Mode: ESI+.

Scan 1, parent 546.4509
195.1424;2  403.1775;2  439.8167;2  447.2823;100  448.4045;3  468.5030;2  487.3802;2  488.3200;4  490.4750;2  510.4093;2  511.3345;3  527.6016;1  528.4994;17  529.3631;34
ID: Best ion formula, uncertain: C34H60NO4+. This scan alone may not settle the call. Much of the strong signal is not assigned to this ion. Elutes at 88.6 min.

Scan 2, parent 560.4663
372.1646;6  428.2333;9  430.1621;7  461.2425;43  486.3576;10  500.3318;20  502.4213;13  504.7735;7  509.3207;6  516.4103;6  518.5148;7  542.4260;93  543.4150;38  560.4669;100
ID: Best ion formula, uncertain: C35H62NO4+. This scan alone may not settle the call. Much of the strong signal is not assigned to this ion. Elutes at 88.4 min.

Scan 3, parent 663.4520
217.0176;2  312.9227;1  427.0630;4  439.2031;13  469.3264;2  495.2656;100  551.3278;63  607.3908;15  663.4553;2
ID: Likely Tris(2,4-di-tert-butylphenyl)phosphate, CC(C)(C)c1ccc(OP(=O)(Oc2ccc(C(C)(C)C)cc2C(C)(C)C)Oc2ccc(C(C)(C)C)cc2C(C)(C)C)c(C(C)(C)C)c1 (C42H63O4P, [M+H]+). Elutes at 88.4 min.
Peak assignments: 439.2031 C26H32O4P+; 495.2656 C30H40O4P+; 551.3278 C34H48O4P+; 607.3908 C38H56O4P+ (C4H8 lost); 663.4553 C42H64O4P+ precursor
Chance of each structure for C42H63O4P [M+H]+: Tris(2,4-di-tert-butylphenyl)phosphate, CC(C)(C)c1ccc(OP(=O)(Oc2ccc(C(C)(C)C)cc2C(C)(C)C)Oc2ccc(C(C)(C)C)cc2C(C)(C)C)c(C(C)(C)C)c1: 80%; tris(3,5-ditert-butylphenyl) phosphate, CC(C)(C)c1cc(OP(=O)(Oc2cc(C(C)(C)C)cc(C(C)(C)C)c2)Oc2cc(C(C)(C)C)cc(C(C)(C)C)c2)cc(C(C)(C)C)c1: 4%; other: 16%

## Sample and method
Source: Mus musculus
Acquired on: LTQ Orbitrap Velos
This injection: material: lung; time: 4 days; method: lipidomics LC-MS/MS positive mode, LTQ Orbitrap Velos
Study: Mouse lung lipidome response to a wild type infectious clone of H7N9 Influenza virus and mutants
